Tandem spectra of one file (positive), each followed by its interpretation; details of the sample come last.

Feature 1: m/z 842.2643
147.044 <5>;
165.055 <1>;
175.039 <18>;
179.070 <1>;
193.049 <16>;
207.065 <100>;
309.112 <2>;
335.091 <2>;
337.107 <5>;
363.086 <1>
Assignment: Best ion formula, uncertain: C44H44NO16+. Another ion of the same compound would help confirm this. Confidence 0.78. Retention time: 4.7 min.
Fragment ions: m/z 337.107 C20H17O5+; m/z 207.065 C11H11O4+; m/z 193.049 C10H9O4+; m/z 175.039 C10H7O3+; m/z 147.044 C9H7O2+

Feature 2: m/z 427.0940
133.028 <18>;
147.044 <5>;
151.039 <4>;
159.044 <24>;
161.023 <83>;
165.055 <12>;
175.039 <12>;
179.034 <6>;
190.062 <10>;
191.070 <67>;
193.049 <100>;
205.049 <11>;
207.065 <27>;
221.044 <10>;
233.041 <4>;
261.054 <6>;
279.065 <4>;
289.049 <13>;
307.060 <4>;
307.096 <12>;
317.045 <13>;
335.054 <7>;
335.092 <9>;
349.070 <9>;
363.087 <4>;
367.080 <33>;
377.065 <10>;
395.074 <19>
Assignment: Reads as calcium adduct ion (CaC14H27O10S+). Confidence 0.67. Retention time: 4.7 min.

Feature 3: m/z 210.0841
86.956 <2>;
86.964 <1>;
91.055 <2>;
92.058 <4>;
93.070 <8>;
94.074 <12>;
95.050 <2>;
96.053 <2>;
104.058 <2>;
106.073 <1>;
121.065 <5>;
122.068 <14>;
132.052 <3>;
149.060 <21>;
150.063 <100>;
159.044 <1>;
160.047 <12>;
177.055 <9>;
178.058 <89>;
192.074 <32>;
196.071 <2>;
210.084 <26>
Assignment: The ion is C11H13O4+. The selected precursor is its M+1 isotope peak. Retention time: 4.7 min.

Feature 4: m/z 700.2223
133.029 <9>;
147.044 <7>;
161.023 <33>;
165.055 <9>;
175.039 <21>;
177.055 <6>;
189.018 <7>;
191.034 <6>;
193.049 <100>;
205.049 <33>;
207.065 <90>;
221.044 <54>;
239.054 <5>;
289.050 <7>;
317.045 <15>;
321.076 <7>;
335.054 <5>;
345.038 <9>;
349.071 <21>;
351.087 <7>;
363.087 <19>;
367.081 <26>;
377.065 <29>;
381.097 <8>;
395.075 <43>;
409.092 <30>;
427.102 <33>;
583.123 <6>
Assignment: Ranked ion formulas (unconfirmed): C27H43NO18P+ 0.10. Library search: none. Retention time: 4.7 min.

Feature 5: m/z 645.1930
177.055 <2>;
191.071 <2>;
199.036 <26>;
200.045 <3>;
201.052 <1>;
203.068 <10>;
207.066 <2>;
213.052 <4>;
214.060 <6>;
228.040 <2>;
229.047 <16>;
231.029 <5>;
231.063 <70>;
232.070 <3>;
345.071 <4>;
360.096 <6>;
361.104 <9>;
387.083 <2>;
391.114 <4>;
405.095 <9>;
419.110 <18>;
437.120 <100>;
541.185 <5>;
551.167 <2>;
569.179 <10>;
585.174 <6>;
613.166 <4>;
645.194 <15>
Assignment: C33H34NaO12+; most likely C33H34O12 as [M+Na]+. No structure assigned. Confidence 0.75. Retention time: 4.8 min.
Fragment ions: m/z 645.194 C33H34NaO12+ precursor; m/z 585.174 C31H30NaO10+ loss of C2H4O2; m/z 569.179 C31H30NaO9+ loss of C2H4O3; m/z 437.120 C22H22NaO8+; m/z 419.110 C22H20NaO7+; m/z 405.095 C21H18NaO7+; m/z 361.104 C20H18NaO5+; m/z 231.063 C11H12NaO4+; m/z 231.029 C12H7O5+; m/z 229.047 C11H10NaO4+; m/z 203.068 C10H12NaO3+; m/z 199.036 C10H8NaO3+

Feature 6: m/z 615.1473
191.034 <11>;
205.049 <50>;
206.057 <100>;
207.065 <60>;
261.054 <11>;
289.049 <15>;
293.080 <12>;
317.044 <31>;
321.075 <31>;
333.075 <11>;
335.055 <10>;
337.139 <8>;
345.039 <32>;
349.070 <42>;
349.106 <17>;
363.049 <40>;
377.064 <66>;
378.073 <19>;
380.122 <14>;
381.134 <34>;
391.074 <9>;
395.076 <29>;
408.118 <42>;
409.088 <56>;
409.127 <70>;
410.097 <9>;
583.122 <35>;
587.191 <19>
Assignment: Precursor loses CH4O to 583.122. Ranked ion formulas (unconfirmed): C31H28NaO12+ 0.14. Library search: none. Retention time: 4.8 min.

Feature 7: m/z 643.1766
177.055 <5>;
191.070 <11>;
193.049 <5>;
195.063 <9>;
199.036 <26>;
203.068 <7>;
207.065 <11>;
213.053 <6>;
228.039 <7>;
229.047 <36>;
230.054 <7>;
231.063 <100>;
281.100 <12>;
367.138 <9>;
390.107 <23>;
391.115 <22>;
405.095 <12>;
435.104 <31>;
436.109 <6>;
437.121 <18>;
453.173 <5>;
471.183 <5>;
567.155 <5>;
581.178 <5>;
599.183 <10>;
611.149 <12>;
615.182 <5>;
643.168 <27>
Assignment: C33H32NaO12+; most likely C33H32O12 as [M+Na]+. No structure assigned. Confidence 0.86. Retention time: 4.8 min.
Fragment ions: m/z 581.178 C32H30NaO9+ loss of CH2O3; m/z 471.183 C29H27O6+; m/z 437.121 C22H22NaO8+; m/z 405.095 C21H18NaO7+; m/z 391.115 C21H20NaO6+; m/z 390.107 C21H19NaO6+•; m/z 281.100 C12H18NaO6+; m/z 231.063 C11H12NaO4+; m/z 229.047 C11H10NaO4+; m/z 213.053 C11H10NaO3+; m/z 207.065 C11H11O4+; m/z 203.068 C10H12NaO3+; m/z 199.036 C10H8NaO3+; m/z 195.063 C8H12NaO4+; m/z 193.049 C10H9O4+; m/z 191.070 C11H11O3+; m/z 177.055 C10H9O3+

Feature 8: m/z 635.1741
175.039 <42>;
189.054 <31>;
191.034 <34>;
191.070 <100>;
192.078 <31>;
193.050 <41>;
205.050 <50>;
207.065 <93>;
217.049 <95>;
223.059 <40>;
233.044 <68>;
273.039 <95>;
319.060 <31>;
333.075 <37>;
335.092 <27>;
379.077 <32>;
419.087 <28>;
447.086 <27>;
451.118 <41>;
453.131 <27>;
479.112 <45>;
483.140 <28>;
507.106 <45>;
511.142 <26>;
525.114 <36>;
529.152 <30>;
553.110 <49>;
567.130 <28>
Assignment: Best ion formula, uncertain: C33H31O13+. Another ion of the same compound would help confirm this. Retention time: 4.8 min.

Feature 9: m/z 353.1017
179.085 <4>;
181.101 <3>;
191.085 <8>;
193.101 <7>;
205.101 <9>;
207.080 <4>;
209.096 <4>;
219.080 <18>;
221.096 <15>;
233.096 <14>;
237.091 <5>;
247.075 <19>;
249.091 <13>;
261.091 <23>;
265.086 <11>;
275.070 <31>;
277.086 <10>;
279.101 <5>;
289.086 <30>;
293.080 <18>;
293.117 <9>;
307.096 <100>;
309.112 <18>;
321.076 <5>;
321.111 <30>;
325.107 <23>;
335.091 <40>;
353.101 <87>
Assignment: C20H17O6+; most likely C20H16O6 as [M+H]+. No structure assigned. Confidence 0.82. Retention time: 4.9 min.
Fragment ions: m/z 353.101 C20H17O6+ precursor; m/z 335.091 C20H15O5+ loss of H2O; m/z 325.107 C19H17O5+ loss of CO; m/z 321.076 C19H13O5+ loss of CH4O; m/z 307.096 C19H15O4+ loss of CH2O2; m/z 293.080 C18H13O4+ loss of C2H4O2; m/z 289.086 C19H13O3+ loss of CH2O2 + H2O; m/z 277.086 C18H13O3+ loss of C2H4O3; m/z 275.070 C18H11O3+ loss of C2H6O3; m/z 265.086 C17H13O3+ loss of C3H4O3; m/z 261.091 C18H13O2+ loss of C2H4O4; m/z 249.091 C17H13O2+; m/z 247.075 C17H11O2+; m/z 237.091 C16H13O2+; m/z 233.096 C17H13O+; m/z 221.096 C16H13O+; m/z 219.080 C16H11O+; m/z 207.080 C15H11O+; m/z 205.101 C16H13+; m/z 193.101 C15H13+; m/z 191.085 C15H11+

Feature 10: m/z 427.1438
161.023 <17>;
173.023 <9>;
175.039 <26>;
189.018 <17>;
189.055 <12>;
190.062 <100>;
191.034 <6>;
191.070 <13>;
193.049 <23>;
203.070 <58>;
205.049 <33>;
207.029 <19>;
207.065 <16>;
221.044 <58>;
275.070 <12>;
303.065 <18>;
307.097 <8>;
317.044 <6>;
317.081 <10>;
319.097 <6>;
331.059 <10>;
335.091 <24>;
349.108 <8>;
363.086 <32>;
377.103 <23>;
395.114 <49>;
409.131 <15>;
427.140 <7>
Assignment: Reads as calcium adduct ion (CaC17H29N3O5S+). Confidence 0.66. Retention time: 4.9 min.

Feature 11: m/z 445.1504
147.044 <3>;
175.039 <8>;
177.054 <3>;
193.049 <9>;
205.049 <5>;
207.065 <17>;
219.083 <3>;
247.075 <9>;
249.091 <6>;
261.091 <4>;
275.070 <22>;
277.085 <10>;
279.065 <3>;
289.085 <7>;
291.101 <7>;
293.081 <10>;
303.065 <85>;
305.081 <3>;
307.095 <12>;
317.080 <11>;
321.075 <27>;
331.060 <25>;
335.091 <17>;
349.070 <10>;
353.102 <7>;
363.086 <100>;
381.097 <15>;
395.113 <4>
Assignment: C23H25O9+; most likely C23H24O9 as [M+H]+. No structure assigned. Another ion of the same compound would help confirm this. Confidence 0.79. Retention time: 4.9 min.
Fragment ions: m/z 395.113 C22H19O7+ loss of CH6O2; m/z 381.097 C21H17O7+ loss of C2H8O2; m/z 363.086 C21H15O6+ loss of C2H10O3; m/z 353.102 C20H17O6+ loss of C3H8O3; m/z 335.091 C20H15O5+; m/z 331.060 C20H11O5+; m/z 317.080 C20H13O4+; m/z 293.081 C18H13O4+; m/z 291.101 C19H15O3+; m/z 277.085 C18H13O3+; m/z 249.091 C17H13O2+; m/z 247.075 C17H11O2+; m/z 207.065 C11H11O4+; m/z 205.049 C11H9O4+; m/z 193.049 C10H9O4+; m/z 175.039 C10H7O3+

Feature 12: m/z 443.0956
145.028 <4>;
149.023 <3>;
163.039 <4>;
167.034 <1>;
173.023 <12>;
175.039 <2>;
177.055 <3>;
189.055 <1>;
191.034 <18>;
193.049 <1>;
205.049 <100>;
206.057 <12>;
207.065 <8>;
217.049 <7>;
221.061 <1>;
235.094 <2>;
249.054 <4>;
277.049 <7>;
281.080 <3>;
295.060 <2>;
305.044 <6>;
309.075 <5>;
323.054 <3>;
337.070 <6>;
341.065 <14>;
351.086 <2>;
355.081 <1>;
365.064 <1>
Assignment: Best ion formula, uncertain: C22H19O10+. Confidence 0.54. Retention time: 4.9 min.
Fragment ions: m/z 341.065 C18H13O7+; m/z 337.070 C19H13O6+; m/z 309.075 C18H13O5+; m/z 277.049 C17H9O4+; m/z 217.049 C12H9O4+; m/z 207.065 C11H11O4+; m/z 206.057 C11H10O4+•; m/z 205.049 C11H9O4+; m/z 191.034 C10H7O4+; m/z 163.039 C9H7O3+; m/z 145.028 C9H5O2+

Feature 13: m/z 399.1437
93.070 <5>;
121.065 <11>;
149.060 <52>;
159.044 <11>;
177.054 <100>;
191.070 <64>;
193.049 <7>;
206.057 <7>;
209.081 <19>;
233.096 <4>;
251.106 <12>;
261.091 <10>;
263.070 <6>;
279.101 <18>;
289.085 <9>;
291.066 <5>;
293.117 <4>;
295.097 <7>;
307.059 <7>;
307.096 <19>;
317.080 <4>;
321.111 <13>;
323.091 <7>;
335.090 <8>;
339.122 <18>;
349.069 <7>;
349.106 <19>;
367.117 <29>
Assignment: Best ion formula, uncertain: C22H23O7+. Confidence 0.70. Retention time: 4.9 min.
Fragment ions: m/z 367.117 C21H19O6+ loss of CH4O; m/z 339.122 C20H19O5+ loss of C2H4O2; m/z 323.091 C19H15O5+ loss of C3H8O2; m/z 295.097 C18H15O4+; m/z 263.070 C17H11O3+; m/z 261.091 C18H13O2+; m/z 251.106 C17H15O2+; m/z 209.081 C11H13O4+; m/z 193.049 C10H9O4+; m/z 191.070 C11H11O3+; m/z 177.054 C10H9O3+; m/z 159.044 C10H7O2+; m/z 149.060 C9H9O2+; m/z 121.065 C8H9O+; m/z 93.070 C7H9+

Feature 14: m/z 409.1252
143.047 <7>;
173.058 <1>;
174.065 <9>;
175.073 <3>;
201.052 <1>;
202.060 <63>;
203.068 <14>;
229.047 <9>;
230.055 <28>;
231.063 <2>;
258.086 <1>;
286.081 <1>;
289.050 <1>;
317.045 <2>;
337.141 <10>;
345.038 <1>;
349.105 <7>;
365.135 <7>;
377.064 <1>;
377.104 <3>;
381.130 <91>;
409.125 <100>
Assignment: C21H22NaO7+; most likely C21H22O7 as [M+Na]+. No structure assigned. Confidence 0.86. Retention time: 5.0 min.
Fragment ions: m/z 409.125 C21H22NaO7+ precursor; m/z 381.130 C20H22NaO6+ loss of CO; m/z 349.105 C19H18NaO5+ loss of C2H4O2; m/z 337.141 C19H22NaO4+ loss of C2O3; m/z 230.055 C11H11NaO4+•; m/z 229.047 C11H10NaO4+; m/z 203.068 C10H12NaO3+; m/z 202.060 C10H11NaO3+•; m/z 143.047 C8H8NaO+

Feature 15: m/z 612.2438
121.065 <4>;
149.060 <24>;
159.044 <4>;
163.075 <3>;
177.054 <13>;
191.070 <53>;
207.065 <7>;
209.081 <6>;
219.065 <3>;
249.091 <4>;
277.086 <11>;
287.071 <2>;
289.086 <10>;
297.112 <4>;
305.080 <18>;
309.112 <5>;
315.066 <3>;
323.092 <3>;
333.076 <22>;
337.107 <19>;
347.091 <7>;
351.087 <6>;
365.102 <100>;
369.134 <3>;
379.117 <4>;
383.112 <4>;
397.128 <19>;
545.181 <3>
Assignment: C32H38NO11+; most likely C32H34O11 as [M+NH4]+. No structure assigned. Another ion of the same compound would help confirm this. Confidence 0.75. Retention time: 5.0 min.
Fragment ions: m/z 397.128 C22H21O7+; m/z 365.102 C21H17O6+; m/z 351.087 C20H15O6+; m/z 347.091 C21H15O5+; m/z 337.107 C20H17O5+; m/z 333.076 C20H13O5+; m/z 309.112 C19H17O4+; m/z 289.086 C19H13O3+; m/z 277.086 C18H13O3+; m/z 249.091 C17H13O2+; m/z 209.081 C11H13O4+; m/z 207.065 C11H11O4+; m/z 191.070 C11H11O3+; m/z 177.054 C10H9O3+; m/z 159.044 C10H7O2+; m/z 149.060 C9H9O2+

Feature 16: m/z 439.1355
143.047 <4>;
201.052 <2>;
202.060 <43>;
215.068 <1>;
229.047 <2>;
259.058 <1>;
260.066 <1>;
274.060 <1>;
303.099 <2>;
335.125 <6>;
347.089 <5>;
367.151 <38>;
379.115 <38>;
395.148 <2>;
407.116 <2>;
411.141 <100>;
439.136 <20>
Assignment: C22H24NaO8+; most likely C22H24O8 as [M+Na]+. No structure assigned. Confidence 0.81. Retention time: 5.0 min.
Fragment ions: m/z 439.136 C22H24NaO8+ precursor; m/z 411.141 C21H24NaO7+ loss of CO; m/z 379.115 C20H20NaO6+ loss of C2H4O2; m/z 367.151 C20H24NaO5+ loss of C2O3; m/z 347.089 C19H16NaO5+ loss of C3H8O3; m/z 335.125 C19H20NaO4+; m/z 202.060 C10H11NaO3+•; m/z 143.047 C8H8NaO+

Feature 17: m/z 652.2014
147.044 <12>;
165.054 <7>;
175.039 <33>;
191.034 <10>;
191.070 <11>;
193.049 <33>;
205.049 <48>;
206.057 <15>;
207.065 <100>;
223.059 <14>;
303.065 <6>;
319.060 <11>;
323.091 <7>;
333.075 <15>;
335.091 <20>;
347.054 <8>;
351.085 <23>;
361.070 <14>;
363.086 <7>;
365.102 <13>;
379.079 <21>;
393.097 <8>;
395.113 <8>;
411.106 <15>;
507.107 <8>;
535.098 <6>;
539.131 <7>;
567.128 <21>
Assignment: C33H34NO13+; most likely C33H30O13 as [M+NH4]+. No structure assigned. Confidence 0.88. Retention time: 5.0 min.
Fragment ions: m/z 567.128 C32H23O10+ loss of CH11NO3; m/z 507.107 C30H19O8+; m/z 395.113 C22H19O7+; m/z 393.097 C22H17O7+; m/z 365.102 C21H17O6+; m/z 363.086 C21H15O6+; m/z 361.070 C21H13O6+; m/z 335.091 C20H15O5+; m/z 333.075 C20H13O5+; m/z 323.091 C19H15O5+; m/z 319.060 C19H11O5+; m/z 207.065 C11H11O4+; m/z 206.057 C11H10O4+•; m/z 205.049 C11H9O4+; m/z 193.049 C10H9O4+; m/z 191.070 C11H11O3+; m/z 191.034 C10H7O4+; m/z 175.039 C10H7O3+; m/z 165.054 C9H9O3+; m/z 147.044 C9H7O2+

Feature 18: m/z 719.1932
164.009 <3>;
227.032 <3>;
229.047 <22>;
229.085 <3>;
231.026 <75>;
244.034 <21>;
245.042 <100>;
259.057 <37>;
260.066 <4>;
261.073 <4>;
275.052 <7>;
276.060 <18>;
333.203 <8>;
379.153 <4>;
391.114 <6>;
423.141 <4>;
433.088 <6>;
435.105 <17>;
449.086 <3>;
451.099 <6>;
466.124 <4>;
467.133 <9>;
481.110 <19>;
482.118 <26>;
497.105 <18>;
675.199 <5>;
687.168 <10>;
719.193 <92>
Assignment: Best ion formula, uncertain: C35H36NaO15+. Another ion of the same compound would help confirm this. Confidence 0.72. Retention time: 5.0 min.
Fragment ions: m/z 719.193 C35H36NaO15+ precursor; m/z 687.168 C34H32NaO14+ loss of CH4O; m/z 497.105 C23H22NaO11+; m/z 482.118 C23H23NaO10+•; m/z 435.105 C22H20NaO8+; m/z 276.060 C12H13NaO6+•; m/z 275.052 C12H12NaO6+; m/z 259.057 C12H12NaO5+; m/z 245.042 C11H10NaO5+; m/z 244.034 C11H9NaO5+•; m/z 231.026 C10H8NaO5+; m/z 229.047 C11H10NaO4+

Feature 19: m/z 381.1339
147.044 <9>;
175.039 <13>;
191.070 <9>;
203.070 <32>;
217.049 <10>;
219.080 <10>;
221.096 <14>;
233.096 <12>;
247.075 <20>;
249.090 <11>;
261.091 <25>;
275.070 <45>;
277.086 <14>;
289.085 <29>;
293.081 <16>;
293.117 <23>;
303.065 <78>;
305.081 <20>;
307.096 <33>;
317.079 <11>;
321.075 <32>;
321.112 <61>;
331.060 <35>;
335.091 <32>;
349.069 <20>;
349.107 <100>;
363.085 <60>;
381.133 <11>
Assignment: Reads as metal adduct ion. Confidence 0.63. Retention time: 5.1 min.

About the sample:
Organism or sample type: Stachytarpheta cayennensis
Acquired on: Q Exactive
Sample metadata: method: C18 reverse phase, positive mode, Q Exactive; extract: methanol-water (4:1); material: plant; latitude and longitude as deposited: 21.64 N, 158.05 W
Title: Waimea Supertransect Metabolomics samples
